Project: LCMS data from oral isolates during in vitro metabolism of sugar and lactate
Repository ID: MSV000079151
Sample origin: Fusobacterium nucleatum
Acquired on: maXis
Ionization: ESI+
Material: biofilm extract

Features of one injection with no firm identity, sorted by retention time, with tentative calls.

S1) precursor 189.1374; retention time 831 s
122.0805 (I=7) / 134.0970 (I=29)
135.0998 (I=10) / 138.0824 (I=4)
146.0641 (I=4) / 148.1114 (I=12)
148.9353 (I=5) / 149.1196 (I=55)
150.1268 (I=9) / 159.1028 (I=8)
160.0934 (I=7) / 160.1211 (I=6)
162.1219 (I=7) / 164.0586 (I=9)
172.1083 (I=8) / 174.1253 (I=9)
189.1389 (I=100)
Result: Ion formula C12H17N2+; adduct and structure open. This scan alone may not settle the call. Confidence 0.97.
Peak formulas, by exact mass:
  134.0970: C9H12N+ loss of C3H5N
  148.1114: C10H14N+ loss of C2H3N
  150.1268: C10H16N+ loss of C2HN
  189.1389: C12H17N2+ precursor

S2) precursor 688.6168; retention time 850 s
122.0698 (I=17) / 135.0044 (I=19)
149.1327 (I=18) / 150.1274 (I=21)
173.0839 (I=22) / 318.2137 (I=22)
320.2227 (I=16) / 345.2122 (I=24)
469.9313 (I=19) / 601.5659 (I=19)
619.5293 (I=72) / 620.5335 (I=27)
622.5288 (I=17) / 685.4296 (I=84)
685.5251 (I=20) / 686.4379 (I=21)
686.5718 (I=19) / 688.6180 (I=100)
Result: Small ions: 149.1327 C11H17+. No confident formula. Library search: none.

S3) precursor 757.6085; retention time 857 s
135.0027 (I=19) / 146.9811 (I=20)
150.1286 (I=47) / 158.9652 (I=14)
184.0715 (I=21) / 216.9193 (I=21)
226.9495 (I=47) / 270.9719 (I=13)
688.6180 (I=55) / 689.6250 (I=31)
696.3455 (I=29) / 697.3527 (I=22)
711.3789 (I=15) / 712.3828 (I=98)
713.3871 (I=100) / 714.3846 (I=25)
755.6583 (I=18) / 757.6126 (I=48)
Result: Small ions: 150.1286 C10H16N+. No confident formula. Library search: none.

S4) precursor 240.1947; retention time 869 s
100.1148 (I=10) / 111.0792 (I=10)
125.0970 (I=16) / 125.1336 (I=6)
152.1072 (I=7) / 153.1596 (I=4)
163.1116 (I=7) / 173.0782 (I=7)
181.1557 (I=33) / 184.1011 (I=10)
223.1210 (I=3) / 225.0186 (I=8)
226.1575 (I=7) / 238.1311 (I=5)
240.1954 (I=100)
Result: Tentative composition C14H26NO2+. This scan alone may not settle the call.

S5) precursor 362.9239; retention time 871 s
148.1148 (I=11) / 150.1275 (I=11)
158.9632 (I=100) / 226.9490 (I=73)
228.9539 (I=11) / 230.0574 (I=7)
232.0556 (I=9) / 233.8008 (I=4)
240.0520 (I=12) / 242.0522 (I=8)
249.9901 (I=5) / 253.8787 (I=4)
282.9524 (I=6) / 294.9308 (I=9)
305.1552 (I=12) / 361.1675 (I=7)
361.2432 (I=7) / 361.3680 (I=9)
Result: Reads as inorganic or metal-containing ion. Confidence 0.80.
